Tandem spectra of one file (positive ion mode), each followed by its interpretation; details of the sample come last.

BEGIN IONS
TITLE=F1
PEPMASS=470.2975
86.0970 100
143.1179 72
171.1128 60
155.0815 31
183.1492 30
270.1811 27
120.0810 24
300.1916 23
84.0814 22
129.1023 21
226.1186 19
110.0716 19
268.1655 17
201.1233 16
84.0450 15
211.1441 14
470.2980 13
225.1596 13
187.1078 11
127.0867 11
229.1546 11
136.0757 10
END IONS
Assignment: Ion C22H40N5O6+, likely [M+H]+ of C22H39N5O6; structure open. This scan alone may not settle the call. Eluted at 4.2 min.

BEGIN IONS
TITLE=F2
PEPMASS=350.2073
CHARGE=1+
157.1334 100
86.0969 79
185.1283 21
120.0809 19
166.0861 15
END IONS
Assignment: Peaks explained: 185.1283 C9H17N2O2+, 157.1334 C8H17N2O+, 86.0969 C5H12N+. [M+H]+ of C18H27N3O4; probably Ile-Ala-Phe, CCC(C)C(N)C(=O)NC(C)C(=O)NC(Cc1ccccc1)C(=O)O or a near isomer. Eluted at 4.4 min.
Structure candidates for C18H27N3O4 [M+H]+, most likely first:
- 72% Ile-Ala-Phe, CCC(C)C(N)C(=O)NC(C)C(=O)NC(Cc1ccccc1)C(=O)O
- 6% Leu-Ala-Phe, CC(C)CC(N)C(=O)NC(C)C(=O)NC(Cc1ccccc1)C(=O)O
- 22% something else

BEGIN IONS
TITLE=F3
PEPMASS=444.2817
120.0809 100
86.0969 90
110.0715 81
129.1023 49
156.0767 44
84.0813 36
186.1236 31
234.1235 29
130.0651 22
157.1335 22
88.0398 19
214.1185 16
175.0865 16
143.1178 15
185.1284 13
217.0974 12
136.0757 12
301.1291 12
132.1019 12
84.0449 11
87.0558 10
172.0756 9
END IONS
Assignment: Ion formula probably C20H38N5O6+. This ion alone may not settle the call. Eluted at 4.0 min.

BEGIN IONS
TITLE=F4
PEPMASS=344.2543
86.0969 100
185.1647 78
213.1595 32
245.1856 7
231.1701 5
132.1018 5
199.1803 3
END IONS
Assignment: Fragments: 213.1595 C11H21N2O2+, 185.1647 C10H21N2O+, 86.0969 C5H12N+. [M+H]+ of C17H33N3O4; a weak lead is Val-Leu-Ile, CCC(C)C(NC(=O)C(CC(C)C)NC(=O)C(N)C(C)C)C(=O)O or something close to it. Eluted at 4.3 min.

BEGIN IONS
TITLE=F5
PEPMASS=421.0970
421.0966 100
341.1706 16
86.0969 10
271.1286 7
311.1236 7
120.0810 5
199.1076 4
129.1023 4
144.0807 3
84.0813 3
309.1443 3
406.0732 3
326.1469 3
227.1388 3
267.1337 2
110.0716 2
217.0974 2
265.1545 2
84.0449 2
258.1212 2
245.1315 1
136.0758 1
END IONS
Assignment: Fragments with one fitting formula: 144.0807 C10H10N+, 136.0758 C8H10NO+, 110.0716 C5H8N3+, 86.0969 C5H12N+, 84.0813 C5H10N+, 84.0449 C4H6NO+. Eluted at 3.9 min.

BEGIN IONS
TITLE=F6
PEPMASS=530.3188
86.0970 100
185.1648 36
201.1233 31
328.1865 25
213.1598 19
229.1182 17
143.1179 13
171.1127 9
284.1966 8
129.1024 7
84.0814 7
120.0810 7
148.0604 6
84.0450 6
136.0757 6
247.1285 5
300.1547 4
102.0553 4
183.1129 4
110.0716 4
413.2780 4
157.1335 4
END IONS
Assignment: Assigned ions: 201.1233 C9H17N2O3+, 185.1648 C10H21N2O+, 86.0970 C5H12N+. Ion formula probably C24H44N5O8+. Eluted at 4.2 min.

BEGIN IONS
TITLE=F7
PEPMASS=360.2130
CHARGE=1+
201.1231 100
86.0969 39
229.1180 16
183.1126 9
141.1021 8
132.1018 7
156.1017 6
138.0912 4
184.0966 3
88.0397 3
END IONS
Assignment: Fragments: 229.1180 C10H17N2O4+, 201.1231 C9H17N2O3+, 86.0969 C5H12N+. [M+H]+ of C16H29N3O6; a weak lead is Asp-Leu-Ile, CCC(C)C(NC(=O)C(CC(C)C)NC(=O)C(N)CC(=O)O)C(=O)O or something close to it. Eluted at 4.2 min.
Structure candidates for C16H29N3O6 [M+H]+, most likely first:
- 11% Asp-Ile-Ile, CCC(C)C(NC(=O)C(NC(=O)C(N)CC(=O)O)C(C)CC)C(=O)O
- 8% Asp-Leu-Ile, CCC(C)C(NC(=O)C(CC(C)C)NC(=O)C(N)CC(=O)O)C(=O)O
- 7% Asp-Leu-Leu, CC(C)CC(NC(=O)C(CC(C)C)NC(=O)C(N)CC(=O)O)C(=O)O
- 7% Asp-Ile-Leu, CCC(C)C(NC(=O)C(N)CC(=O)O)C(=O)NC(CC(C)C)C(=O)O
- 67% something else

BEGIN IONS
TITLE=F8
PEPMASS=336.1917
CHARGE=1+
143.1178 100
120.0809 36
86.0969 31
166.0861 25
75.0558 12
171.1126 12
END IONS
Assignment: [M+H]+ of C17H25N3O4; a weak lead is Gly-Leu-Phe, CC(C)CC(NC(=O)CN)C(=O)NC(Cc1ccccc1)C(=O)O or something close to it. Eluted at 4.4 min.
Structure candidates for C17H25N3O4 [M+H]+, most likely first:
- 22% Gly-Ile-Phe, CCC(C)C(NC(=O)CN)C(=O)NC(Cc1ccccc1)C(=O)O
- 19% Gly-Leu-Phe, CC(C)CC(NC(=O)CN)C(=O)NC(Cc1ccccc1)C(=O)O
- 59% something else

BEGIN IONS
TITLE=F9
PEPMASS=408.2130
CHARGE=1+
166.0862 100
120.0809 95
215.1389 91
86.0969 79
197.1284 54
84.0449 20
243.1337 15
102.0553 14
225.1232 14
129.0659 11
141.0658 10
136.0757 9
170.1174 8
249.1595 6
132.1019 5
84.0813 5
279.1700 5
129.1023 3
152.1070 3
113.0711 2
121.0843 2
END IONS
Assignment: Assigned ions: 243.1337 C11H19N2O4+, 215.1389 C10H19N2O3+, 197.1284 C10H17N2O2+, 166.0862 C9H12NO2+, 86.0969 C5H12N+, 84.0449 C4H6NO+. [M+H]+ of C20H29N3O6; a weak lead is Glu-Ile-Phe, CCC(C)C(NC(=O)C(N)CCC(=O)O)C(=O)NC(Cc1ccccc1)C(=O)O or something close to it. Likely class: Polypeptides. Eluted at 4.5 min.
Structure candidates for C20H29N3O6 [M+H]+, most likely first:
- 30% Glu-Leu-Phe, CC(C)CC(NC(=O)C(N)CCC(=O)O)C(=O)NC(Cc1ccccc1)C(=O)O
- 28% Glu-Ile-Phe, CCC(C)C(NC(=O)C(N)CCC(=O)O)C(=O)NC(Cc1ccccc1)C(=O)O
- 42% something else

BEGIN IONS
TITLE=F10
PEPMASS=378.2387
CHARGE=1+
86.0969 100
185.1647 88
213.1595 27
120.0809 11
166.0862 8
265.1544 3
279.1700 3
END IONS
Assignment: Fragment formulas: 213.1595 C11H21N2O2+, 185.1647 C10H21N2O+, 86.0969 C5H12N+. [M+H]+ of C20H31N3O4; a weak lead is Ile-Val-Phe, CCC(C)C(N)C(=O)NC(C(=O)NC(Cc1ccccc1)C(=O)O)C(C)C or something close to it. Likely class: Polypeptides. Eluted at 4.6 min.
Structure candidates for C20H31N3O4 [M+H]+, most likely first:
- 13% Ile-Val-Phe, CCC(C)C(N)C(=O)NC(C(=O)NC(Cc1ccccc1)C(=O)O)C(C)C
- 10% Leu-Val-Phe, CC(C)CC(N)C(=O)NC(C(=O)NC(Cc1ccccc1)C(=O)O)C(C)C
- 7% Val-Leu-Phe, CC(C)CC(NC(=O)C(N)C(C)C)C(=O)NC(Cc1ccccc1)C(=O)O
- 6% Val-Ile-Phe, CCC(C)C(NC(=O)C(N)C(C)C)C(=O)NC(Cc1ccccc1)C(=O)O
- 64% something else

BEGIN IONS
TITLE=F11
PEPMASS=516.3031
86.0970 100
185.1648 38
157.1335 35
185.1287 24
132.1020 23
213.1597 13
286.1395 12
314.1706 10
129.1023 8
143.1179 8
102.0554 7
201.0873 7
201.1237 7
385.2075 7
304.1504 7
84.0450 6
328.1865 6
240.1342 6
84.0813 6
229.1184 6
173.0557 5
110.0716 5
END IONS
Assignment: Ion C23H42N5O8+, likely [M+H]+ of C23H41N5O8; structure open. Eluted at 4.2 min.

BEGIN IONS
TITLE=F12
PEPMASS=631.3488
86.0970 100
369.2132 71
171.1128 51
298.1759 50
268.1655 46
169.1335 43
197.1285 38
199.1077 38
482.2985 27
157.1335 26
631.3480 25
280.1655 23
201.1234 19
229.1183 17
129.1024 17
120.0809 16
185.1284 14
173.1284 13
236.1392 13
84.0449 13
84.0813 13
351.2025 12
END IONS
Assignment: Tentative formulas, best first: C36H47N4O6+ (score 0.09, explains 95%). Fragments with one fitting formula: 173.1284 C8H17N2O2+, 171.1128 C8H15N2O2+, 169.1335 C9H17N2O+, 157.1335 C8H17N2O+, 86.0970 C5H12N+, 84.0813 C5H10N+, 84.0449 C4H6NO+. Eluted at 4.4 min.

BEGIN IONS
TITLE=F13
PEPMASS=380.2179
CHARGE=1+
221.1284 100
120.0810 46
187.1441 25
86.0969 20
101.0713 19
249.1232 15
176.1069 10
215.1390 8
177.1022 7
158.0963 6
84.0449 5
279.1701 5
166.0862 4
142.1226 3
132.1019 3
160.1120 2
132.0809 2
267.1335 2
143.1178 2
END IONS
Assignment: Fragment formulas: 221.1284 C12H17N2O2+, 187.1441 C9H19N2O2+, 101.0713 C4H9N2O+, 86.0969 C5H12N+. Ion C19H30N3O5+, likely [M+H]+ of C19H29N3O5; structure open. Likely class: Polypeptides. Eluted at 4.4 min.
Structure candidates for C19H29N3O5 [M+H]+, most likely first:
- 16% Thr-Phe-Ile, CCC(C)C(NC(=O)C(Cc1ccccc1)NC(=O)C(N)C(C)O)C(=O)O
- 5% Thr-Phe-Leu, CC(C)CC(NC(=O)C(Cc1ccccc1)NC(=O)C(N)C(C)O)C(=O)O
- 79% something else

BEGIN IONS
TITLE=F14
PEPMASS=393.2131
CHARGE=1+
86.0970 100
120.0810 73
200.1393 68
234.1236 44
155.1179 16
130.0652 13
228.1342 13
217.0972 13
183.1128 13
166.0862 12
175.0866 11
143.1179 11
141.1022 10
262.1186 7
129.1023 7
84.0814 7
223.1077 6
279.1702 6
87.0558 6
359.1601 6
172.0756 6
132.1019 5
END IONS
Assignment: Peaks explained: 200.1393 C9H18N3O2+, 86.0970 C5H12N+. [M+H]+ of C19H28N4O5; a weak lead is Asn-Ile-Phe, CCC(C)C(NC(=O)C(N)CC(N)=O)C(=O)NC(Cc1ccccc1)C(=O)O or something close to it. Eluted at 4.4 min.
Structure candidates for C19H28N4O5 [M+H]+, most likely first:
- 9% Asn-Ile-Phe, CCC(C)C(NC(=O)C(N)CC(N)=O)C(=O)NC(Cc1ccccc1)C(=O)O
- 8% Asn-Leu-Phe, CC(C)CC(NC(=O)C(N)CC(N)=O)C(=O)NC(Cc1ccccc1)C(=O)O
- 83% something else

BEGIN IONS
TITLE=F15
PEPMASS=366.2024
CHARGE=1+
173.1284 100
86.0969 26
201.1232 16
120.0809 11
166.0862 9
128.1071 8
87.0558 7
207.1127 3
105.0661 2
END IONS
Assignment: Main product ions: 201.1232 C9H17N2O3+, 173.1284 C8H17N2O2+, 86.0969 C5H12N+. [M+H]+ of C18H27N3O5; a weak lead is Ser-Leu-Phe, CC(C)CC(NC(=O)C(N)CO)C(=O)NC(Cc1ccccc1)C(=O)O or something close to it. Likely class: Polypeptides. Eluted at 4.4 min.
Structure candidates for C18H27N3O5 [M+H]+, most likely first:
- 26% Ser-Leu-Phe, CC(C)CC(NC(=O)C(N)CO)C(=O)NC(Cc1ccccc1)C(=O)O
- 7% Ser-Ile-Phe, CCC(C)C(NC(=O)C(N)CO)C(=O)NC(Cc1ccccc1)C(=O)O
- 67% something else

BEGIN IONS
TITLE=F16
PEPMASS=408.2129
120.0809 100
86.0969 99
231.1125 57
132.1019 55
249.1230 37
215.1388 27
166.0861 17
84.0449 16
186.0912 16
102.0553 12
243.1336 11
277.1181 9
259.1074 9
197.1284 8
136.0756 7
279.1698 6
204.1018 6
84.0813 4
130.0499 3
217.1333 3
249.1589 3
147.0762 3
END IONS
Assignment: Peaks explained: 249.1230 C13H17N2O3+, 231.1125 C13H15N2O2+, 132.1019 C6H14NO2+, 86.0969 C5H12N+. [M+H]+ of C20H29N3O6; a weak lead is Glu-Ile-Phe, CCC(C)C(NC(=O)C(N)CCC(=O)O)C(=O)NC(Cc1ccccc1)C(=O)O or something close to it. Eluted at 4.5 min.
Structure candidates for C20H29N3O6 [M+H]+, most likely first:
- 10% Glu-Phe-Ile, CCC(C)C(NC(=O)C(Cc1ccccc1)NC(=O)C(N)CCC(=O)O)C(=O)O
- 7% Glu-Ile-Phe, CCC(C)C(NC(=O)C(N)CCC(=O)O)C(=O)NC(Cc1ccccc1)C(=O)O
- 83% something else

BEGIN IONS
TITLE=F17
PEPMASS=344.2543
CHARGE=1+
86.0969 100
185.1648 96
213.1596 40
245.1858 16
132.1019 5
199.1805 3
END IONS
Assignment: Assigned ions: 245.1858 C12H25N2O3+, 213.1596 C11H21N2O2+, 185.1648 C10H21N2O+, 132.1019 C6H14NO2+, 86.0969 C5H12N+. [M+H]+ of C17H33N3O4; a weak lead is Val-Leu-Ile, CCC(C)C(NC(=O)C(CC(C)C)NC(=O)C(N)C(C)C)C(=O)O or something close to it. Likely class: Polypeptides. Eluted at 4.3 min.

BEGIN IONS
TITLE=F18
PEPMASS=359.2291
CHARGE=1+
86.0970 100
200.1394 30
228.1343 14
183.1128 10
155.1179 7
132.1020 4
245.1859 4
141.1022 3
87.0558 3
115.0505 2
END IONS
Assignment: Fragment formulas: 200.1394 C9H18N3O2+, 86.0970 C5H12N+. [M+H]+ of C16H30N4O5; a weak lead is Asn-Leu-Ile, CCC(C)C(NC(=O)C(CC(C)C)NC(=O)C(N)CC(N)=O)C(=O)O or something close to it. Eluted at 4.0 min.

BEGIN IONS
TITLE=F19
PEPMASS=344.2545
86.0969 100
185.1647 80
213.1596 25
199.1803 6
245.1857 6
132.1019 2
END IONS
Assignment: Fragment formulas: 213.1596 C11H21N2O2+, 185.1647 C10H21N2O+, 86.0969 C5H12N+. [M+H]+ of C17H33N3O4; a weak lead is Val-Leu-Ile, CCC(C)C(NC(=O)C(CC(C)C)NC(=O)C(N)C(C)C)C(=O)O or something close to it. Eluted at 4.1 min.

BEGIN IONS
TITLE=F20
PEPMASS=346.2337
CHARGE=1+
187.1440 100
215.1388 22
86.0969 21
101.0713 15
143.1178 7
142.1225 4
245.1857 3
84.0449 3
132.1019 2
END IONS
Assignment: Fragments: 215.1388 C10H19N2O3+, 187.1440 C9H19N2O2+, 101.0713 C4H9N2O+, 86.0969 C5H12N+. [M+H]+ of C16H31N3O5; a weak lead is Thr-Ile-Leu, CCC(C)C(NC(=O)C(N)C(C)O)C(=O)NC(CC(C)C)C(=O)O or something close to it. Eluted at 4.0 min.
Structure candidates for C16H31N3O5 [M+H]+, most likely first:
- 9% Thr-Ile-Leu, CCC(C)C(NC(=O)C(N)C(C)O)C(=O)NC(CC(C)C)C(=O)O
- 5% Thr-Ile-Ile, CCC(C)C(NC(=O)C(NC(=O)C(N)C(C)O)C(C)CC)C(=O)O
- 5% Thr-Leu-Leu, CC(C)CC(NC(=O)C(CC(C)C)NC(=O)C(N)C(C)O)C(=O)O
- 4% Thr-Leu-Ile, CCC(C)C(NC(=O)C(CC(C)C)NC(=O)C(N)C(C)O)C(=O)O
- 77% something else

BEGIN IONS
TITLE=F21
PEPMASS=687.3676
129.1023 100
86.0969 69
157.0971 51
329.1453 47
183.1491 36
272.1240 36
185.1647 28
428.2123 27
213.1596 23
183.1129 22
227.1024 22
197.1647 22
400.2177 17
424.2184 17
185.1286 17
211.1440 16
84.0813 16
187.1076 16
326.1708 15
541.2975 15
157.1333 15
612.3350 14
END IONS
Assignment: Fragments with one fitting formula: 157.0971 C7H13N2O2+, 86.0969 C5H12N+, 84.0813 C5H10N+. Eluted at 4.1 min.

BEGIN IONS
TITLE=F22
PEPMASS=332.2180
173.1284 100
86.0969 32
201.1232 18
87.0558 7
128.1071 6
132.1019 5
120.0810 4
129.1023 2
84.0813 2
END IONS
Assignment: Main product ions: 173.1284 C8H17N2O2+, 86.0969 C5H12N+. [M+H]+ of C15H29N3O5; a weak lead is Ser-Ile-Leu, CCC(C)C(NC(=O)C(N)CO)C(=O)NC(CC(C)C)C(=O)O or something close to it. Eluted at 3.9 min.
Structure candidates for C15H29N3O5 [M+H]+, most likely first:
- 16% Ser-Ile-Ile, CCC(C)C(NC(=O)C(NC(=O)C(N)CO)C(C)CC)C(=O)O
- 10% Ser-Ile-Leu, CCC(C)C(NC(=O)C(N)CO)C(=O)NC(CC(C)C)C(=O)O
- 4% Ser-Leu-Leu, CC(C)CC(NC(=O)C(CC(C)C)NC(=O)C(N)CO)C(=O)O
- 4% Ser-Leu-Ile, CCC(C)C(NC(=O)C(CC(C)C)NC(=O)C(N)CO)C(=O)O
- 66% something else

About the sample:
Species named by the depositors: Lingulodinium
Acquired on: Q Exactive
This injection: material: seawater dissolved organic matter (PPL extracted); setting: coastal pier, red tide bloom; method: positive mode
Project: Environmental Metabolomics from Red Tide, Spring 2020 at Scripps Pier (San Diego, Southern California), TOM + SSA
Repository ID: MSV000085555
